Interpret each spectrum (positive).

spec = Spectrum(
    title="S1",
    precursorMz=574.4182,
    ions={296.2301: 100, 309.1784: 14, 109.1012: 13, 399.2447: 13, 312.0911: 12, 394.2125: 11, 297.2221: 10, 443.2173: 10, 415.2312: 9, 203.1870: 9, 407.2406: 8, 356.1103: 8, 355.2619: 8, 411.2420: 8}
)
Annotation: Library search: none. Formula: undetermined. Fragments with one fitting formula: 109.1012 C8H13+. Elutes at 21.9 min.

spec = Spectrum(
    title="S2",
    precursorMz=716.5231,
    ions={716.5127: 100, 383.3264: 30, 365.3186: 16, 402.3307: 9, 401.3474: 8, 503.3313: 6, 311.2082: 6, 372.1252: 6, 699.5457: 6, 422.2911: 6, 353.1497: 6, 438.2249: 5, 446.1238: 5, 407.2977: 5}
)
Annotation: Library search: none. Ranked ion formulas (unconfirmed): C39H75NO8P+ (score 0.25, explains 82%). Elutes at 21.9 min.

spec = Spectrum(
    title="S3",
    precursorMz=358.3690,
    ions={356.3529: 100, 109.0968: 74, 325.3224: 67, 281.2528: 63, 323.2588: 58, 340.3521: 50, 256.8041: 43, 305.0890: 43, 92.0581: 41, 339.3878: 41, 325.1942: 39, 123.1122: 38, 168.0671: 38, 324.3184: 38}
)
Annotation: Best ion formula, uncertain: C22H48NO2+. Elutes at 22.0 min.

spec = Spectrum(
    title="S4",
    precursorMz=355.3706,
    ions={324.3271: (100, "C21H42NO+ (loss of CH5N)"), 325.3244: 32, 338.3481: 29, 105.0696: (23, "C8H9+"), 109.0997: (15, "C8H13+"), 158.0882: 13, 117.0703: 12, 103.0933: 11, 320.2338: 10, 115.1159: 10, 278.1742: 10, 95.0826: 9, 110.0589: 9, 244.0670: 9}
)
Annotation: Likely formula C22H46N2O ([M+H]+, ion C22H47N2O+). A better scan would help confirm this. Elutes at 22.1 min.

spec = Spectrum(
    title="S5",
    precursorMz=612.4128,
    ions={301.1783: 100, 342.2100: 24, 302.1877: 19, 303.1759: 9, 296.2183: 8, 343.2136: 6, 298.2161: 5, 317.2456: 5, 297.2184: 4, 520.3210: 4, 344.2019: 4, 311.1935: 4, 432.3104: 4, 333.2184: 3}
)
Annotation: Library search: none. Ranked ion formulas (unconfirmed): C33H58NO9+ (score 0.20, explains 93%). Elutes at 22.2 min.

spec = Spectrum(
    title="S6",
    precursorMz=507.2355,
    ions={279.0945: (100, "C13H15N2O5+"), 136.0369: (46, "C7H6NO2+"), 261.0862: (19, "C13H13N2O4+"), 280.1084: 15, 105.0647: (7, "C3H9N2O2+"), 353.2571: 6, 371.2740: 6, 455.3227: 6, 160.0325: 5, 389.2682: 5, 335.2372: (4, "C24H31O+"), 154.0471: 4, 126.0543: 3, 507.2303: (3, "C25H35N2O9+ precursor")}
)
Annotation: Best ion formula, uncertain: C25H35N2O9+. Elutes at 22.3 min.

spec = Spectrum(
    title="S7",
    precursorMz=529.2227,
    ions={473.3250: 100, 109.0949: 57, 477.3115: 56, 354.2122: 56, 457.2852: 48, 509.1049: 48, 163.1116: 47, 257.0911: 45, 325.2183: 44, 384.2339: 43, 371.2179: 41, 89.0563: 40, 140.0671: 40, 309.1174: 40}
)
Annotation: Best ion formula, uncertain: C25H34N2NaO9+. Another ion of the same compound would help confirm this. Elutes at 22.4 min.

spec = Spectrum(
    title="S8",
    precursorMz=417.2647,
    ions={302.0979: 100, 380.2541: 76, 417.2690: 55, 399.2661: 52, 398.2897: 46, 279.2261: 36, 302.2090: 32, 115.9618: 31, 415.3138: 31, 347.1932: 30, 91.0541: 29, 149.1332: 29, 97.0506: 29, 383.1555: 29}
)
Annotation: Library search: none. Formula: undetermined. Fragments with one fitting formula: 149.1332 C11H17+. Elutes at 22.4 min.

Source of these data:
Sample origin: Streptomyces
Mass spectrometer: micrOTOF-Q II
Material: bacterial culture extract
Method: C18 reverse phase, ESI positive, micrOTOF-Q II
Extract: ethyl acetate
Medium: A1 liquid medium
Insecticidal activity class: A
Study: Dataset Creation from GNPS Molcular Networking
